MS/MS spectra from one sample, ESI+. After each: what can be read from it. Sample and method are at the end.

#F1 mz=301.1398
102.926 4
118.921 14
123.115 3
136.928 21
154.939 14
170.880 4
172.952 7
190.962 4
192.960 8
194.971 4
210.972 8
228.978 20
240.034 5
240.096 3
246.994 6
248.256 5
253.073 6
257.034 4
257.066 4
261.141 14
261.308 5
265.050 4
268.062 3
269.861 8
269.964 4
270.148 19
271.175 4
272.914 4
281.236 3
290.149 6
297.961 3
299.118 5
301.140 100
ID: Ion formula C16H22NaO4+; adduct and structure open. Another ion of the same compound would help confirm this. Some main peaks are unassigned, so the spectrum may be mixed. tR 541 s.

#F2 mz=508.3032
104.107 14 C5H14NO+
106.051 3
111.118 5
121.100 4
125.000 5
152.025 3
166.066 7
175.147 3
184.074 18 C12H10NO+
194.078 3
219.051 3
243.026 3
244.055 5
266.263 3
295.278 3
308.290 8
313.277 3
315.680 4
319.077 3
327.293 11
327.893 4
335.312 6
340.281 4
365.306 27
366.309 9
367.285 100
368.284 21
371.779 4
414.235 3
416.328 4
425.199 4
488.315 5
489.261 4
489.299 4
506.325 48
508.305 27 C24H47NO8P+ precursor
ID: Ion formula probably C24H47NO8P+. Confidence 0.74. tR 534 s.

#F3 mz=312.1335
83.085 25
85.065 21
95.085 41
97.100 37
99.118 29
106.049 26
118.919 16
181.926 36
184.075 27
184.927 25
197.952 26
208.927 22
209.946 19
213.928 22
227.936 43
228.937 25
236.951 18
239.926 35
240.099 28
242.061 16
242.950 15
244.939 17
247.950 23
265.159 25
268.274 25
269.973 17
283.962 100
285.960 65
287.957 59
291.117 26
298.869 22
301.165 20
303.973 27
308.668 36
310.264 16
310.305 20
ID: Low-mass fragments fit 106.049 C3H8NO3+, 97.100 C7H13+, 95.085 C7H11+, 83.085 C6H11+. tR 557 s.

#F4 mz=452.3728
83.085 2 C6H11+
85.028 24 C4H5O2+
109.098 2
118.945 2
124.937 2
144.102 2 C7H14NO2+
154.122 2 C9H16NO+
168.102 2
184.073 2
239.235 1 C16H31O+
255.163 1
259.201 1
266.001 2
272.916 1
279.117 1
281.127 1
283.181 1
297.214 2
300.176 2
310.208 1
323.234 2
342.719 1
347.187 2
348.332 2
371.271 1
385.295 2
393.289 1
397.205 1
420.209 1
432.322 3
434.241 2
437.339 2
444.790 1
449.292 1
449.804 2
452.372 100 C27H50NO4+ precursor
ID: Ion formula probably C27H50NO4+. Confidence 0.88. tR 554 s.

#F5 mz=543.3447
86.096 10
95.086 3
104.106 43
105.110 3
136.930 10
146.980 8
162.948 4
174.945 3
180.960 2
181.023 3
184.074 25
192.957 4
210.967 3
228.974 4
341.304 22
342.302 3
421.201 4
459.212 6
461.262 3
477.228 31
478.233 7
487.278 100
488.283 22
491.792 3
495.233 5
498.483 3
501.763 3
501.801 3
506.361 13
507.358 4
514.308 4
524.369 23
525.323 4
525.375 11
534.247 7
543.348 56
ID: Mass differences fit C4H8 to 487.278. Low-mass fragments fit 104.106 C5H14NO+, 86.096 C5H12N+. Possible markers: 104.106 (choline). tR 556 s.

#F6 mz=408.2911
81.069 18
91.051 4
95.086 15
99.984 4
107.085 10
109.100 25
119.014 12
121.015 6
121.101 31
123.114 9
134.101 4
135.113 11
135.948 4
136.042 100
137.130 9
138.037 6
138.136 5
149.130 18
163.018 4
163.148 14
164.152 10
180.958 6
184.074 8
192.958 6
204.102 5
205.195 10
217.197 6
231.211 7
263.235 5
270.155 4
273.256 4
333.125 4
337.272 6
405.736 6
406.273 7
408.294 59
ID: Low-mass fragments fit 163.148 C12H19+, 121.101 C9H13+, 109.100 C8H13+, 107.085 C8H11+, 81.069 C6H9+. Ranked ion formulas (unconfirmed): C24H42NO2S+, score 0.09. tR 536 s.

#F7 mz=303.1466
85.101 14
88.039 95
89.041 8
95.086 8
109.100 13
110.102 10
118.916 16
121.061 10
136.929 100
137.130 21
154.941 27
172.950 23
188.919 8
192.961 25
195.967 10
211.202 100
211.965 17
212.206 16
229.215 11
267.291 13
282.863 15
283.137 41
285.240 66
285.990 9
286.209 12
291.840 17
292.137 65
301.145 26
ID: Low-mass fragments fit 109.100 C8H13+, 95.086 C7H11+, 88.039 C3H6NO2+, 85.101 C6H13+. tR 559 s.

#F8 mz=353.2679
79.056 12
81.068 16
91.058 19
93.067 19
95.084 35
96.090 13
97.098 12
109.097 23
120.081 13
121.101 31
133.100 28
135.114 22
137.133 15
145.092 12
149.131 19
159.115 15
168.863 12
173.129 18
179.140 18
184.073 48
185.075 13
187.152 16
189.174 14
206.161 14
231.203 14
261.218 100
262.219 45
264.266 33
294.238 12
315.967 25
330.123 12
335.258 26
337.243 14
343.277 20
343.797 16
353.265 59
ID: Low-mass fragments fit 133.100 C10H13+, 121.101 C9H13+, 120.081 C8H10N+. tR 562 s.

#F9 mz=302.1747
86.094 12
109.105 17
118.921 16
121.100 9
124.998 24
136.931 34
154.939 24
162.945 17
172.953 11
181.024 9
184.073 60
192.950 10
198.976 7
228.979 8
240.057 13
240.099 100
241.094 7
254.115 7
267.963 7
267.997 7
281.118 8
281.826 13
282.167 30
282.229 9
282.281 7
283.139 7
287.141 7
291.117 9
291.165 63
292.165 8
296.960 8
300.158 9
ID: Mass differences fit HF to 282.167. Low-mass fragments fit 121.100 C9H13+. tR 545 s.

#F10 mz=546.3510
86.097 12 C5H12N+
104.107 9 C5H14NO+
109.102 6
120.966 7
126.003 6
136.058 5
146.980 38 C2H5NaO4P+
154.939 6
162.946 6
164.988 8
173.024 7
207.999 40
208.995 8
285.276 5 C18H37O2+
286.147 7
297.251 10
329.000 5
341.304 65 C21H41O3+
342.312 8
343.308 6
361.076 7
365.305 7 C23H41O3+
457.683 6
461.263 7 C21H43NaO7P+ loss of C5H11N
468.551 6
487.279 37 C23H45NaO7P+ loss of C3H9N
488.279 7
493.227 6
503.773 6
526.993 8
527.989 8
529.374 8
532.299 7
544.320 14
544.817 10
546.353 100 C26H54NNaO7P+ precursor
ID: A weak lead: LPC 18:0 or its isomer PC O-18:0, C26H54NO7P, [M+Na]+. Confidence 0.56. tR 547 s.

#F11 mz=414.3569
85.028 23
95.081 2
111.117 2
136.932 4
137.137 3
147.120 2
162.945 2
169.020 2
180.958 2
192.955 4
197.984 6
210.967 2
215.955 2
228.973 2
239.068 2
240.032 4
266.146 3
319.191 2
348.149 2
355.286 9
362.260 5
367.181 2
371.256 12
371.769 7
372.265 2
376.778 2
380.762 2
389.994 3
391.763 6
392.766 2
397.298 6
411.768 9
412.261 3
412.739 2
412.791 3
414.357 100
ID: Ion formula probably C24H48NO4+. tR 551 s.

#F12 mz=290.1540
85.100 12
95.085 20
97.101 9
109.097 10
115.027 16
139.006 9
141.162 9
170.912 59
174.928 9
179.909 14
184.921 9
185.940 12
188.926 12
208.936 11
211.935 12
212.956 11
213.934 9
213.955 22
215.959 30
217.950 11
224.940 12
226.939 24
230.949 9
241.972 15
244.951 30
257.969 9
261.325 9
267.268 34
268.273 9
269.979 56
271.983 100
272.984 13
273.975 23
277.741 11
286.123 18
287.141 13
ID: Low-mass fragments fit 97.101 C7H13+, 95.085 C7H11+, 85.100 C6H13+. tR 550 s.

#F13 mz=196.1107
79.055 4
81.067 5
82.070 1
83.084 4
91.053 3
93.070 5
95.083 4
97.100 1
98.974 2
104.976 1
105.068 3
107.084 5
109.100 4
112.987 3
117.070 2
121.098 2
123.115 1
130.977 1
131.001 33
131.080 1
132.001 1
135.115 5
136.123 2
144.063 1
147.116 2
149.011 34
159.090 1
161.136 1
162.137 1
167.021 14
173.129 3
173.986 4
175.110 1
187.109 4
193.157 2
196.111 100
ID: Low-mass fragments fit 117.070 C9H9+, 93.070 C7H9+, 91.053 C7H7+, 79.055 C6H7+. tR 562 s.

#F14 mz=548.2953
86.097 2 C5H12N+
88.036 2
104.108 2
105.895 2
106.051 2
115.957 2
120.965 2
176.993 3
184.071 6
189.985 2
195.001 4 C3H9NaO6P+
207.998 8 C3H8NNaO6P+
208.998 2 C9H6O4P+
210.964 2
341.303 17 C21H41O3+
342.308 3
367.323 2
371.275 2 C19H40NaO5+
372.239 2
395.727 1
443.255 4 C23H40O6P+
461.265 37 C23H42O7P+ loss of CH6NNaO2
462.222 2
462.268 6
463.268 4
477.220 2 C20H39NaO9P+ loss of C4H9N
487.277 4 C23H45NaO7P+ loss of CH3NO2
488.279 2
526.988 2
536.992 1
545.283 3
545.787 2
546.259 1
546.301 2
546.355 14
548.295 100 C24H48NNaO9P+ precursor
ID: Likely the lipid LPS 18:0 (C24H48NO9P, [M+Na]+). Confidence 0.82. tR 560 s.

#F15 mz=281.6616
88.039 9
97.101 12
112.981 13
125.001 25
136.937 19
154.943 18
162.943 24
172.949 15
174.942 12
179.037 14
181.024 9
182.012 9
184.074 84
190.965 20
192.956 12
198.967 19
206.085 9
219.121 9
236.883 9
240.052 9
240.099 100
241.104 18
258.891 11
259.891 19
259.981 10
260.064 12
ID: No annotation. tR 545 s.

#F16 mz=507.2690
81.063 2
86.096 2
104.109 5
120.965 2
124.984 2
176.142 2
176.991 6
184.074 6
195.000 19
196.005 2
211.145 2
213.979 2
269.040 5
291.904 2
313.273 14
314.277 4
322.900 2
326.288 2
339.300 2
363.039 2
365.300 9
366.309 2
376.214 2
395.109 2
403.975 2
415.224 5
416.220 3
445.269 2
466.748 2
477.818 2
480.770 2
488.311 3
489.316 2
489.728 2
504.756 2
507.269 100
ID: Low-mass fragments fit 86.096 C5H12N+. tR 537 s.

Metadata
Source: Mus musculus
Acquired on: Bruker impact HD (Q-TOF)
Preparation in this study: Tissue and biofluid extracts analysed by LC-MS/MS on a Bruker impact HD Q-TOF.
Sample: time: embryonic day 17.5
Dataset: Maternal and fetal metabolites during MIA (mouse) E17.5
Accession: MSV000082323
